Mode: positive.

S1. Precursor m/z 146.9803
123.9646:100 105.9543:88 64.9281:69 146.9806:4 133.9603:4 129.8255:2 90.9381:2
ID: Reads as inorganic or metal-containing ion. Retention 672 s. CE 30.

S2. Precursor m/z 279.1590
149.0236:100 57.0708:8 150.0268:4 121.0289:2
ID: Tentatively Dibutyl phthalate, CCCCOC(=O)c1ccccc1C(=O)OCCCC or a related isomer (C16H22O4, [M+H]+). Likely class: Benzene and substituted derivatives. Retention 664 s. CE 30.
Peak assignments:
57.0708 = C4H9+
149.0236 = C8H5O3+
Chance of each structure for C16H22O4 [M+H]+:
Dibutyl phthalate, CCCCOC(=O)c1ccccc1C(=O)OCCCC (0.68)
Diisobutyl phthalate, CC(C)COC(=O)c1ccccc1C(=O)OCC(C)C (0.09)
something else (0.23)

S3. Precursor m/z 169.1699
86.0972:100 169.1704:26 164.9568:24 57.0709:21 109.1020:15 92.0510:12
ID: Likely formula C10H20N2 ([M+H]+, ion C10H21N2+). Retention 671 s. CE 30.
Peak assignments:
57.0709 = C4H9+
86.0972 = C5H12N+ loss of C5H9N
109.1020 = C8H13+ loss of C2H8N2
169.1704 = C10H21N2+ precursor

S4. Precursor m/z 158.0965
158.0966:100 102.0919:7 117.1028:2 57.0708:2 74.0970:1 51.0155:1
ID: The ion is C11H12N+. May be an in-source fragment. Retention 663 s. CE 30.

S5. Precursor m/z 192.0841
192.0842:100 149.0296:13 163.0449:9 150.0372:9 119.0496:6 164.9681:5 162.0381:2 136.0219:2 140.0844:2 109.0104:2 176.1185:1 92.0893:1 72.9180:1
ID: Best ion formula, uncertain: C11H14NS+. The call may need more than this one scan. Retention 658 s. CE 30.
Peak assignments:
109.0104 = C6H5S+ loss of C5H9N
136.0219 = C7H6NS+ loss of C4H8
149.0296 = C8H7NS+•
150.0372 = C8H8NS+ loss of C3H6
162.0381 = C9H8NS+ loss of C2H6
163.0449 = C9H9NS+•
192.0842 = C11H14NS+ precursor

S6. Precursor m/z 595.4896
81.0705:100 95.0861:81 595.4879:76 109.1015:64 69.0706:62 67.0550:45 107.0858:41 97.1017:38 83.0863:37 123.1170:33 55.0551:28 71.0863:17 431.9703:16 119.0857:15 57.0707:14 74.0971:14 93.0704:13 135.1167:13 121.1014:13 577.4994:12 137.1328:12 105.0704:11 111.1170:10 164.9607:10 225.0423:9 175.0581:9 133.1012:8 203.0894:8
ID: Low-mass fragments fit 137.1328 C10H17+, 133.1012 C10H13+, 123.1170 C9H15+, 121.1014 C9H13+, 119.0857 C9H11+, 111.1170 C8H15+, 109.1015 C8H13+, 107.0858 C8H11+, 105.0704 C8H9+, 97.1017 C7H13+, 95.0861 C7H11+, 93.0704 C7H9+, 83.0863 C6H11+, 81.0705 C6H9+, 74.0971 C4H12N+, 71.0863 C5H11+, 69.0706 C5H9+, 67.0550 C5H7+, 57.0707 C4H9+, 55.0551 C4H7+. Formula: undetermined. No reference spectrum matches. Retention 665 s. CE 30.

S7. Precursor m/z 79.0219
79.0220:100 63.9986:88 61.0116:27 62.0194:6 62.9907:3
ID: Best ion formula, uncertain: C2H7OS+. Retention 673 s. CE 30.
Peak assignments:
61.0116 = C2H5S+ loss of H2O
79.0220 = C2H7OS+ precursor
Chance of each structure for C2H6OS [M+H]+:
Dimethyl sulfoxide, C[S+](C)[O-] (0.41)
2-Mercaptoethanol, OCCS (0.04)
something else (0.55)

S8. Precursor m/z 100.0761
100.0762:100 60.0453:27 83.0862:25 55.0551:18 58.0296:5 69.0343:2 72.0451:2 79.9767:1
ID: Best ion formula, uncertain: C5H10NO+. Retention 659 s. CE 30.
Peak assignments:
55.0551 = C4H7+ loss of CH3NO
58.0296 = C2H4NO+ loss of C3H6
60.0453 = C2H6NO+ loss of C3H4
69.0343 = C4H5O+ loss of CH5N
72.0451 = C3H6NO+ loss of C2H4
100.0762 = C5H10NO+ precursor
Chance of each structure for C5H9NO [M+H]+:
alpha-Valerolactam, CCCC1NC1=O (0.10)
something else (0.90)

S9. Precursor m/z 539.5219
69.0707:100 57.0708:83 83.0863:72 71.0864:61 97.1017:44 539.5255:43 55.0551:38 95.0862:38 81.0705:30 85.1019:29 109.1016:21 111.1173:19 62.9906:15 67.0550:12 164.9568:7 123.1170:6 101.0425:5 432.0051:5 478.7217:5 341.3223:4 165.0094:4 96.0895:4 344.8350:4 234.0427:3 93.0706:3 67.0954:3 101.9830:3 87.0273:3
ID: Low-mass fragments fit 123.1170 C9H15+, 111.1173 C8H15+, 109.1016 C8H13+, 97.1017 C7H13+, 95.0862 C7H11+, 85.1019 C6H13+, 83.0863 C6H11+, 81.0705 C6H9+, 71.0864 C5H11+, 69.0707 C5H9+, 67.0550 C5H7+. Formula: undetermined. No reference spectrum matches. Retention 674 s. CE 30.

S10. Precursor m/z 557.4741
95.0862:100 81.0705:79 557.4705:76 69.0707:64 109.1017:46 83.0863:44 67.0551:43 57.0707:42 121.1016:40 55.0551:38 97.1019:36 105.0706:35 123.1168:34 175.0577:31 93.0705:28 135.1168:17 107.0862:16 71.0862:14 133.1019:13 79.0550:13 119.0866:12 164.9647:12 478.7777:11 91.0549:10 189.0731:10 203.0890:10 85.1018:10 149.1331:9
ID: Low-mass fragments fit 149.1331 C11H17+, 135.1168 C10H15+, 133.1019 C10H13+, 123.1168 C9H15+, 121.1016 C9H13+, 119.0866 C9H11+, 109.1017 C8H13+, 107.0862 C8H11+, 105.0706 C8H9+, 97.1019 C7H13+, 95.0862 C7H11+, 93.0705 C7H9+, 91.0549 C7H7+, 85.1018 C6H13+, 83.0863 C6H11+, 81.0705 C6H9+, 79.0550 C6H7+, 71.0862 C5H11+, 69.0707 C5H9+, 67.0551 C5H7+, 57.0707 C4H9+, 55.0551 C4H7+. Formula: undetermined. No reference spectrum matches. Retention 667 s. CE 30.

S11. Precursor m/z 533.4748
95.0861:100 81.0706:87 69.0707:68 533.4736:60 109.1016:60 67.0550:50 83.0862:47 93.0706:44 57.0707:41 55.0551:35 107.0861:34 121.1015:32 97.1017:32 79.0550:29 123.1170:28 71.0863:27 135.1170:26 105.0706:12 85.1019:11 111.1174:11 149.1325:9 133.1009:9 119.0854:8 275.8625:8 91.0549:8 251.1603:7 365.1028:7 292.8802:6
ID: Low-mass fragments fit 149.1325 C11H17+, 135.1170 C10H15+, 123.1170 C9H15+, 121.1015 C9H13+, 119.0854 C9H11+, 111.1174 C8H15+, 109.1016 C8H13+, 107.0861 C8H11+, 105.0706 C8H9+, 97.1017 C7H13+, 95.0861 C7H11+, 93.0706 C7H9+, 91.0549 C7H7+, 85.1019 C6H13+, 83.0862 C6H11+, 81.0706 C6H9+, 79.0550 C6H7+, 71.0863 C5H11+, 69.0707 C5H9+, 67.0550 C5H7+, 57.0707 C4H9+, 55.0551 C4H7+. Formula candidates: C35H65OS+ (100% of fragment height). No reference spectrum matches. The spectrum may be mixed. Retention 670 s. CE 30.

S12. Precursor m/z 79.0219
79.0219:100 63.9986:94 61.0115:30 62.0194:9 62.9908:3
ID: Best ion formula, uncertain: C2H7OS+. Retention 657 s. CE 30.
Peak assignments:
61.0115 = C2H5S+ loss of H2O
79.0219 = C2H7OS+ precursor
Chance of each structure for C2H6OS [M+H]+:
Dimethyl sulfoxide, C[S+](C)[O-] (0.41)
2-Mercaptoethanol, OCCS (0.04)
something else (0.55)

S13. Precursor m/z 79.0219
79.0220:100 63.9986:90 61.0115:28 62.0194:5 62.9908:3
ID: Best ion formula, uncertain: C2H7OS+. Retention 665 s. CE 30.
Peak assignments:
61.0115 = C2H5S+ loss of H2O
79.0220 = C2H7OS+ precursor
Chance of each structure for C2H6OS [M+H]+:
Dimethyl sulfoxide, C[S+](C)[O-] (0.41)
2-Mercaptoethanol, OCCS (0.04)
something else (0.55)

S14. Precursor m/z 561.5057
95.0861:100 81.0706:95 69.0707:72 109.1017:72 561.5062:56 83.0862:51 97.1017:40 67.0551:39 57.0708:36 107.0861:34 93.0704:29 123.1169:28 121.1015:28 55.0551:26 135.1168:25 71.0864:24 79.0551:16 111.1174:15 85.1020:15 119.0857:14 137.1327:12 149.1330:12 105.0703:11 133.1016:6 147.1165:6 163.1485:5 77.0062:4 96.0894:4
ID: Low-mass fragments fit 163.1485 C12H19+, 149.1330 C11H17+, 137.1327 C10H17+, 135.1168 C10H15+, 133.1016 C10H13+, 123.1169 C9H15+, 121.1015 C9H13+, 119.0857 C9H11+, 111.1174 C8H15+, 109.1017 C8H13+, 107.0861 C8H11+, 105.0703 C8H9+, 97.1017 C7H13+, 95.0861 C7H11+, 93.0704 C7H9+, 85.1020 C6H13+, 83.0862 C6H11+, 81.0706 C6H9+, 79.0551 C6H7+, 71.0864 C5H11+, 69.0707 C5H9+, 67.0551 C5H7+, 57.0708 C4H9+. Formula candidates: C37H69OS+ (96% of fragment height). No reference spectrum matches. Retention 671 s. CE 30.

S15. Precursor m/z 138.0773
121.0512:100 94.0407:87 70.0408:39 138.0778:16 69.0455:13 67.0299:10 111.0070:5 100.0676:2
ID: Likely formula C5H7N5 ([M+H]+, ion C5H8N5+). The spectrum may be mixed. Retention 663 s. CE 30.
Peak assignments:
67.0299 = C3H3N2+ loss of C2H5N3
69.0455 = C3H5N2+ loss of C2H3N3
94.0407 = C4H4N3+ loss of CH4N2
121.0512 = C5H5N4+ loss of NH3
138.0778 = C5H8N5+ precursor

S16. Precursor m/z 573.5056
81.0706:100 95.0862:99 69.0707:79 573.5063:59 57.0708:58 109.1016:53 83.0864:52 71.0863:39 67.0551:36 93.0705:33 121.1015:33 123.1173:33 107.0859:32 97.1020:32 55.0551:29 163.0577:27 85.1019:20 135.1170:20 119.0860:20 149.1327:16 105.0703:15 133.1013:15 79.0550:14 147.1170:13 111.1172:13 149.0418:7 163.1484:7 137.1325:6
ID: Low-mass fragments fit 163.1484 C12H19+, 149.1327 C11H17+, 147.1170 C11H15+, 137.1325 C10H17+, 135.1170 C10H15+, 133.1013 C10H13+, 123.1173 C9H15+, 121.1015 C9H13+, 119.0860 C9H11+, 111.1172 C8H15+, 109.1016 C8H13+, 107.0859 C8H11+, 105.0703 C8H9+, 97.1020 C7H13+, 95.0862 C7H11+, 93.0705 C7H9+, 85.1019 C6H13+, 83.0864 C6H11+, 81.0706 C6H9+, 79.0550 C6H7+, 71.0863 C5H11+, 69.0707 C5H9+, 67.0551 C5H7+. Formula: undetermined. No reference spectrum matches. Retention 672 s. CE 30.

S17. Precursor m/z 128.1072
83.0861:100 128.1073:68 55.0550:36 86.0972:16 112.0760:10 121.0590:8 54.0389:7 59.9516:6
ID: [M+H]+ of C7H13NO; best candidate, uncertain: N-Cyclohexylformamide, O=CNC1CCCCC1. Retention 675 s. CE 30.
Peak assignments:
55.0550 = C4H7+ loss of C3H7NO
83.0861 = C6H11+ loss of CH3NO
86.0972 = C5H12N+ loss of C2H2O
112.0760 = C6H10NO+ loss of CH4
128.1073 = C7H14NO+ precursor
Chance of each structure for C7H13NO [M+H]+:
N-Cyclohexylformamide, O=CNC1CCCCC1 (0.54)
Cyclohexanecarboxamide, NC(=O)C1CCCCC1 (0.04)
something else (0.42)

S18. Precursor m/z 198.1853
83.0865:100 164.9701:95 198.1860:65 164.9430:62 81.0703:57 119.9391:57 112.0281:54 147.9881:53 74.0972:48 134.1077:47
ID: Best ion formula, uncertain: C12H24NO+. Much of the strong signal is not assigned to this ion. Retention 657 s. CE 30.

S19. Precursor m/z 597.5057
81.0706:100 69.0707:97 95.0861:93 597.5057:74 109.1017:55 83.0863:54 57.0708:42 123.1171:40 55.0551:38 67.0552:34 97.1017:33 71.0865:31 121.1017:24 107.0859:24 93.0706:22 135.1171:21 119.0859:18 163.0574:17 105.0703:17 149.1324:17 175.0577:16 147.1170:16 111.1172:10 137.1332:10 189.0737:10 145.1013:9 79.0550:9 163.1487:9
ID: Low-mass fragments fit 163.1487 C12H19+, 147.1170 C11H15+, 145.1013 C11H13+, 137.1332 C10H17+, 135.1171 C10H15+, 123.1171 C9H15+, 121.1017 C9H13+, 119.0859 C9H11+, 111.1172 C8H15+, 109.1017 C8H13+, 107.0859 C8H11+, 105.0703 C8H9+, 97.1017 C7H13+, 95.0861 C7H11+, 93.0706 C7H9+, 83.0863 C6H11+, 81.0706 C6H9+, 79.0550 C6H7+, 71.0865 C5H11+, 69.0707 C5H9+. Formula: undetermined. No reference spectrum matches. Retention 674 s. CE 30.

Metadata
Source: Homo sapiens
Mass spectrometer: Thermo Q Exactive Orbitrap
Material: cultured cells
Treatment: normoxia (control)
Time: 24 h
Strain: 5637 bladder cancer cell line
Method: positive mode, reversed phase
Run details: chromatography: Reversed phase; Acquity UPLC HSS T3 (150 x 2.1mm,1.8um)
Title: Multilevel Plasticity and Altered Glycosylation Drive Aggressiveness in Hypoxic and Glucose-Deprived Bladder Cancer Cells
